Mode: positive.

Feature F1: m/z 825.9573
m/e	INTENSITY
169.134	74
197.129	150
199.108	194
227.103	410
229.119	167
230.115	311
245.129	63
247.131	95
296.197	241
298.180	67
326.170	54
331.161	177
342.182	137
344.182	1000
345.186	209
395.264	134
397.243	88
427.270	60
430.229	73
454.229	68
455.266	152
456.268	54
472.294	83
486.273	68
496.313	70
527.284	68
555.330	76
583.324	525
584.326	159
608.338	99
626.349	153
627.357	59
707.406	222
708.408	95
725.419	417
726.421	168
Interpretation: By mass alone: 169.134 C9H17N2O+. No confident formula. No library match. RT = 5.3 min

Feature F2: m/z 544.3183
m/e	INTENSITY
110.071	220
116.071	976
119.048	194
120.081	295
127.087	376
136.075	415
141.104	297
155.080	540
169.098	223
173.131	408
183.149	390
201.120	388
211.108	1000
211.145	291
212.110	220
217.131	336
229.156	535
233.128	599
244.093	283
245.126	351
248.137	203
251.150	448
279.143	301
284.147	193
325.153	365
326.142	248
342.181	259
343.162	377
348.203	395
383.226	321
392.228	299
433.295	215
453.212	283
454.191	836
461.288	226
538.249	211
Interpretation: By mass alone: 127.087 C6H11N2O+, 120.081 C8H10N+, 116.071 C5H10NO2+. Often a marker: 120.081 (phenylalanine immonium); isomers are possible. No confident formula. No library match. RT = 5.4 min

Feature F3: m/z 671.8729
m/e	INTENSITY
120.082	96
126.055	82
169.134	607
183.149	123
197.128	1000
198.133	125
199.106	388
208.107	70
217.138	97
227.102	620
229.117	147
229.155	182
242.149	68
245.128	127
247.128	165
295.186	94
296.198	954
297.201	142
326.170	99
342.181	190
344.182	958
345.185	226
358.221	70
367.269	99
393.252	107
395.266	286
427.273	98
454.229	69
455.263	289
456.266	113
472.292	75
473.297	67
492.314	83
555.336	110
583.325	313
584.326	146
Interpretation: By mass alone: 169.134 C9H17N2O+. No confident formula. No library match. RT = 5.4 min

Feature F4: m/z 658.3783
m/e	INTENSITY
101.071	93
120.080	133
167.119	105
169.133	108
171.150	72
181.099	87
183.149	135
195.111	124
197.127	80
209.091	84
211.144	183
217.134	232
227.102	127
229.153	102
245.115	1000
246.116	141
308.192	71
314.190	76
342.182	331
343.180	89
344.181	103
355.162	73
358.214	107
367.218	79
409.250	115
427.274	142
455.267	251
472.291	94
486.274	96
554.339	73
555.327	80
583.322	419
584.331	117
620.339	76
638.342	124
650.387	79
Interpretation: By mass alone: 171.150 C9H19N2O+, 120.080 C8H10N+, 101.071 C4H9N2O+. No confident formula. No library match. RT = 5.6 min

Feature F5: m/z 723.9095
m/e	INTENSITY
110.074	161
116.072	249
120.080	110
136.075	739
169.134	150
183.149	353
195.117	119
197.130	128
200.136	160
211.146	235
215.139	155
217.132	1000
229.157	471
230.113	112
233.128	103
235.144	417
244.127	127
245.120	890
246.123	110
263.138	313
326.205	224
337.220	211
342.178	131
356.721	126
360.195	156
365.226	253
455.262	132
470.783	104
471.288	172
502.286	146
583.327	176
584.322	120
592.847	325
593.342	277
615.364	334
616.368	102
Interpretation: By mass alone: 169.134 C9H17N2O+, 120.080 C8H10N+. No confident formula. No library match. RT = 5.6 min

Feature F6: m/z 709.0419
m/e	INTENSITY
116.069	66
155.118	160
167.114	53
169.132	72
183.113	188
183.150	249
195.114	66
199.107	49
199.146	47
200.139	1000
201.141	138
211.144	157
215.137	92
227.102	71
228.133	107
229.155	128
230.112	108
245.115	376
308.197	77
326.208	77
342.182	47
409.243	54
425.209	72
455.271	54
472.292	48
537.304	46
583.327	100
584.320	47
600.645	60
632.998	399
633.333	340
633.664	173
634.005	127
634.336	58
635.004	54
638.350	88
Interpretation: Precursor loses C2H5NO2 to 634.005. By mass alone: 155.118 C8H15N2O+, 116.069 C5H10NO2+. No confident formula. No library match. RT = 5.6 min

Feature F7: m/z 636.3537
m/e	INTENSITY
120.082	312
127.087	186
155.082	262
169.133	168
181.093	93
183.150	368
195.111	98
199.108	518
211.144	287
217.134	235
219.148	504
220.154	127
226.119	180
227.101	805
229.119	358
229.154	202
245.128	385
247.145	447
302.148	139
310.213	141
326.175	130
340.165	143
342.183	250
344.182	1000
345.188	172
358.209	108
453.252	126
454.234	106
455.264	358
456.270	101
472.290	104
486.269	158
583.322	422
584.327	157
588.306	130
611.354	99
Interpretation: By mass alone: 127.087 C6H11N2O+. No confident formula. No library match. RT = 5.6 min

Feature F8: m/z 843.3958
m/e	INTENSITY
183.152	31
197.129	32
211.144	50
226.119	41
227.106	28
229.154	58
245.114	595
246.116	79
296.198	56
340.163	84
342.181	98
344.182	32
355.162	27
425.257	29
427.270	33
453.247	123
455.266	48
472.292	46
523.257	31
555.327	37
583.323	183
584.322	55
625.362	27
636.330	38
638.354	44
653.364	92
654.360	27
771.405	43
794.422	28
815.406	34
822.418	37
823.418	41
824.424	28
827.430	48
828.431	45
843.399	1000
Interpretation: Tentative composition C41H56N8NaO10+. Another ion of the same compound would help confirm this. RT = 5.7 min

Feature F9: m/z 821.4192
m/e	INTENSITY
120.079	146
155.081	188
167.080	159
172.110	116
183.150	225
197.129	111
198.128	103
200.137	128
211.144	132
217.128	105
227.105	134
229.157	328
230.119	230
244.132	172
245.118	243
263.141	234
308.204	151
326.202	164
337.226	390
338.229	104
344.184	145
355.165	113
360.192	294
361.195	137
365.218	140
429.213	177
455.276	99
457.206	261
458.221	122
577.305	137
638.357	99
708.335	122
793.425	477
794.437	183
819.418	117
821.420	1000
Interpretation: Precursor loses CO to 793.425. C41H57N8O10+; most likely C41H56N8O10 as [M+H]+. No structure assigned. A better scan would help confirm this. RT = 5.7 min

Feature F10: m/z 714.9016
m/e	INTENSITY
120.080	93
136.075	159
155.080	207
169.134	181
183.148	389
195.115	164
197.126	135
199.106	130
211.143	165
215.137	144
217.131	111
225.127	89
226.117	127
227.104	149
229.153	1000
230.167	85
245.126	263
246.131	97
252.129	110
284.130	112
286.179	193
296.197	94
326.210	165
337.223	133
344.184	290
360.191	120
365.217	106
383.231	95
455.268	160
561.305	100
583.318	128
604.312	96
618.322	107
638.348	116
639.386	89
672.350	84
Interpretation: By mass alone: 169.134 C9H17N2O+, 120.080 C8H10N+. No confident formula. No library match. RT = 5.9 min

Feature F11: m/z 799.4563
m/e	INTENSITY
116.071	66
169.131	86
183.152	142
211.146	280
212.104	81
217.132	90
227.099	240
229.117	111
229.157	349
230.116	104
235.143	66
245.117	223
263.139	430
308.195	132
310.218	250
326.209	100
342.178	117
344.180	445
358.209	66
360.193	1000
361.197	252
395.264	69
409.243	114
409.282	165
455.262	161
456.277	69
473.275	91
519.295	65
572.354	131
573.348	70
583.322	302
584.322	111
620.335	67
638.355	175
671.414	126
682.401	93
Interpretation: By mass alone: 116.071 C5H10NO2+. No confident formula. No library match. RT = 5.9 min

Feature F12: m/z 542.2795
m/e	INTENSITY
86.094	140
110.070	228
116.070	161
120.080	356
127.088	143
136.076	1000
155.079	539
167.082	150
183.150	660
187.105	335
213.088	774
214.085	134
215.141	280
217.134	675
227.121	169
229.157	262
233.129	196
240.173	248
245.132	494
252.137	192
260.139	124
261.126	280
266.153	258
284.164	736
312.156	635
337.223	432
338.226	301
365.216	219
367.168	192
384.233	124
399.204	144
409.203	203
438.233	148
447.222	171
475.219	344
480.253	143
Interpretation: By mass alone: 120.080 C8H10N+, 116.070 C5H10NO2+. Often a marker: 120.080 (phenylalanine immonium); isomers are possible. No confident formula. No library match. RT = 5.9 min

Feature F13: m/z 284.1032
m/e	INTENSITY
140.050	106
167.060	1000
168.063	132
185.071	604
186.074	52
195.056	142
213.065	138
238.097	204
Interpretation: Precursor loses CH2O2 to 238.097. [M+H]+ of C15H13N3O3; best candidate, uncertain: 2-(9H-pyrido[3,4-b]indole-3-carbonylamino)propanoic acid, CC(NC(=O)c1cc2c(cn1)[nH]c1ccccc12)C(=O)O. RT = 5.9 min.
Chance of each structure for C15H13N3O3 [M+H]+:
2-(9H-pyrido[3,4-b]indole-3-carbonylamino)propanoic acid, CC(NC(=O)c1cc2c(cn1)[nH]c1ccccc12)C(=O)O 0.51
CC(NC(=O)c1nccc2c1[nH]c1ccccc12)C(=O)O (in silico) 0.08
something else 0.41

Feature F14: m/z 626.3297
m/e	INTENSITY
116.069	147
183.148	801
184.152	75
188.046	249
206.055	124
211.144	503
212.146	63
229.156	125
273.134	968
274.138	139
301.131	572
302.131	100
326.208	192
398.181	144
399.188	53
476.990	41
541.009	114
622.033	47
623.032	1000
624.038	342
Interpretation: C31H44N7O7+; most likely C31H43N7O7 as [M+H]+. No structure assigned. RT = 6.0 min

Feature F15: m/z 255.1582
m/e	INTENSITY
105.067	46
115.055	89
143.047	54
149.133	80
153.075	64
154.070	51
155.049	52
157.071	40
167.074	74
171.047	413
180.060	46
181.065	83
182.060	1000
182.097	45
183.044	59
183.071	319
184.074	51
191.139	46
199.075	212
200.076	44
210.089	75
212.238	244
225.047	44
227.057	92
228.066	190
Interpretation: By mass alone: 149.133 C11H17+. No confident formula. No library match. RT = 6.0 min

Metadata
Sample origin: Staphylococcus aureus
Instrument: impact
Method: positive polarity, MS2
Strain: TCH1516
Medium: CA-MHB
Time: 1.5 h
Study: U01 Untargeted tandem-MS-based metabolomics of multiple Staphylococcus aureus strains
